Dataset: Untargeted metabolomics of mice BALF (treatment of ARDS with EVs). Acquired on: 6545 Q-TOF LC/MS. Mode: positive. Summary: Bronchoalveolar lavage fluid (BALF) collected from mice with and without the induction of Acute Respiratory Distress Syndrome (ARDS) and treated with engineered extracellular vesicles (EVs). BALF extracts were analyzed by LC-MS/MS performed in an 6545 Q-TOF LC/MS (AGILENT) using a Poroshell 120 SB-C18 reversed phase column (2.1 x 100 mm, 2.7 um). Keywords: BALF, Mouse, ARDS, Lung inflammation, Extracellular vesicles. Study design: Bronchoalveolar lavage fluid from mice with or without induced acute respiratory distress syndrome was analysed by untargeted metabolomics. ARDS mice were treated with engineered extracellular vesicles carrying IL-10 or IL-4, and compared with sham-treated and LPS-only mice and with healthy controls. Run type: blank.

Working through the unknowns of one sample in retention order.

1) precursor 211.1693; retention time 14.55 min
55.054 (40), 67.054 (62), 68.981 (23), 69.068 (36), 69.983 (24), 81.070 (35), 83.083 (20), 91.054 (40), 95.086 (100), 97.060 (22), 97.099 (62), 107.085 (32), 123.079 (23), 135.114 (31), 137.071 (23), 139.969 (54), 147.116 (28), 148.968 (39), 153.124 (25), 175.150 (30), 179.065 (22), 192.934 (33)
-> The ion is C13H23O2+. Much of the strong signal is not assigned to this ion.

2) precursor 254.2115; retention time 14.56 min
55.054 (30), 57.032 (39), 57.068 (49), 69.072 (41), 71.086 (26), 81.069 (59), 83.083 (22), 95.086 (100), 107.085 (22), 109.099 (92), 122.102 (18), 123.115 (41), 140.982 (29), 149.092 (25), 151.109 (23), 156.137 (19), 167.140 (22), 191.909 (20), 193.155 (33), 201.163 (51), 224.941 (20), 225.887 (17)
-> The ion is C15H28NO2+. Much of the strong signal is not assigned to this ion.

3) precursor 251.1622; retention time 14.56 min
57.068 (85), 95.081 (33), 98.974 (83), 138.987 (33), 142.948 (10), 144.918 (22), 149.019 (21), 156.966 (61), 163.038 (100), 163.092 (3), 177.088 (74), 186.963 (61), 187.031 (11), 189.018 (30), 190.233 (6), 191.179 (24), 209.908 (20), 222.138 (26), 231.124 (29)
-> Ion formula probably C13H24NaO3+. This ion alone may not settle the call. Much of the strong signal is not assigned to this ion.

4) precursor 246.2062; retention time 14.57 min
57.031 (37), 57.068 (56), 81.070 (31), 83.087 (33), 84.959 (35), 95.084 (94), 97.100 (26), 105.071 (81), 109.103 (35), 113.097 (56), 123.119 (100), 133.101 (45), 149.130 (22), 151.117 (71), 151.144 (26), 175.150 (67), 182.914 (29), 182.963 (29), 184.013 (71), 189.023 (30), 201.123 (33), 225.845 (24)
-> Ion formula probably C13H28NO3+. Much of the strong signal is not assigned to this ion.

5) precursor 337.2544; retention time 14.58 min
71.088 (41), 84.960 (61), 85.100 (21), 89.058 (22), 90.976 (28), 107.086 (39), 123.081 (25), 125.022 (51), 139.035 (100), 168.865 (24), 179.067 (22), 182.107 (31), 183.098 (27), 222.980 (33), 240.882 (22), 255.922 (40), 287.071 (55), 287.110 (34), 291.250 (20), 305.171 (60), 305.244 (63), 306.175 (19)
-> No annotation.

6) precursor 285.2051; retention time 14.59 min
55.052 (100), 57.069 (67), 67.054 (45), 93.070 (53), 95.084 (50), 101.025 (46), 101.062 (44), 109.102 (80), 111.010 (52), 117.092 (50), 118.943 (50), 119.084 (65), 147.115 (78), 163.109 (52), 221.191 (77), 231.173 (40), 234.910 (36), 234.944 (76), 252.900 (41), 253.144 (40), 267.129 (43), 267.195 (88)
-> Losses from the precursor: H2O to 267.195, 3 H2O to 231.173.

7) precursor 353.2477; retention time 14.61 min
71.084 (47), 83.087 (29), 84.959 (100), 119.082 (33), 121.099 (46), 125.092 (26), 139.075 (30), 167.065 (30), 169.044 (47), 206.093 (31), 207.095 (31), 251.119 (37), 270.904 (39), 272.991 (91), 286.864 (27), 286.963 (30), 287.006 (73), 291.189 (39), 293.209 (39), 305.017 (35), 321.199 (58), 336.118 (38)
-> Unknown.

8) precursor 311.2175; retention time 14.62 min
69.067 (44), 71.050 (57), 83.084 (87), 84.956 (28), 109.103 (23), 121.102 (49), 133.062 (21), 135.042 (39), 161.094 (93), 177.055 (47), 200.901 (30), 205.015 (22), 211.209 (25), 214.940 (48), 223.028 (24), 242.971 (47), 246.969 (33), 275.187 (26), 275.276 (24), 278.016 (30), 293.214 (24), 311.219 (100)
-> Unassigned.

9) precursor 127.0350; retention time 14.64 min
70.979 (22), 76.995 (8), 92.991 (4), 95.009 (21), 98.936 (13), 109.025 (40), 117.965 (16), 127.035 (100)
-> Losses from the precursor: H2O to 109.025, CH4O to 95.009.

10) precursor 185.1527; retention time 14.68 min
55.054 (100, C4H7+), 57.071 (17, C4H9+), 69.070 (56, C5H9+), 83.085 (87, C6H11+), 85.063 (41), 85.099 (13), 88.952 (15), 91.054 (11, C7H7+ (C4H14O2 lost)), 93.070 (28, C7H9+ (C4H12O2 lost)), 97.063 (42), 97.099 (18), 105.009 (14), 107.084 (13), 109.043 (15), 115.073 (12), 120.969 (8), 124.972 (11), 125.096 (22, C8H13O+ (C3H8O lost)), 135.021 (22), 149.132 (33, C11H17+ (2 H2O lost)), 153.126 (8, C10H17O+ (CH4O lost)), 185.153 (14, precursor)
-> Ion formula probably C11H21O2+. This ion alone may not settle the call.

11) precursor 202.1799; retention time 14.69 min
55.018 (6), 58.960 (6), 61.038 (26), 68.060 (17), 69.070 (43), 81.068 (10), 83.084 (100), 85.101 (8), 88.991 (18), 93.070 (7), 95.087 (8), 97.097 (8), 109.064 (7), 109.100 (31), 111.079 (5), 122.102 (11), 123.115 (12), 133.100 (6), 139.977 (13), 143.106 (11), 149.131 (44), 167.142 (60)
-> The ion is C11H24NO2+.

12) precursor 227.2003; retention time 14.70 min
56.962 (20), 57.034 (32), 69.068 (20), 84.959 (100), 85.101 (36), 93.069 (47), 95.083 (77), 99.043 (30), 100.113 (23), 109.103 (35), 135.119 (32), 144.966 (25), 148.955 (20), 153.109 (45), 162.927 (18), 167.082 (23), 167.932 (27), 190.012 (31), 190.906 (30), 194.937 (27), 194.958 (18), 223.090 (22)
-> Ion formula probably C14H27O2+. This spectrum alone may not be enough to confirm it. Much of the strong signal is not assigned to this ion.

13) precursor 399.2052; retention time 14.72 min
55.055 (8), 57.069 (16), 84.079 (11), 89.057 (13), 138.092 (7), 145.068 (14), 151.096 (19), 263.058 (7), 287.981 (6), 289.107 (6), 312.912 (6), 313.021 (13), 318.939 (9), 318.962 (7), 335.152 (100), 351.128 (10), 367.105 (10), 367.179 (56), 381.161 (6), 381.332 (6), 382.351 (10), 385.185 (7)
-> Losses from the precursor: CH4O to 367.179. Tentative formulas, best first: C21H27N4O4+ 0.10.

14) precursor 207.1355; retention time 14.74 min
73.064 (100, C4H9O+), 73.095 (6), 95.084 (33), 121.100 (74), 121.135 (6), 121.158 (3), 171.158 (9), 175.007 (6)
-> Ion formula probably C11H20NaO2+.
Candidates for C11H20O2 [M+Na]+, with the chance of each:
  2-Hexenyl 2-methylbutyrate, CCCC=CCOC(=O)C(C)CC: 0.45
  none of these: 0.55

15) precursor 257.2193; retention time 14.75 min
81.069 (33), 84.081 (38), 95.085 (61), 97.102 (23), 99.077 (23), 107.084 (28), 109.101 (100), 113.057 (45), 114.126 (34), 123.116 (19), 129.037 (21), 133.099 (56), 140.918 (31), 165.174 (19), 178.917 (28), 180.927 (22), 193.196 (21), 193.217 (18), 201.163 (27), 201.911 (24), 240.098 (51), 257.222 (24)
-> Unassigned.
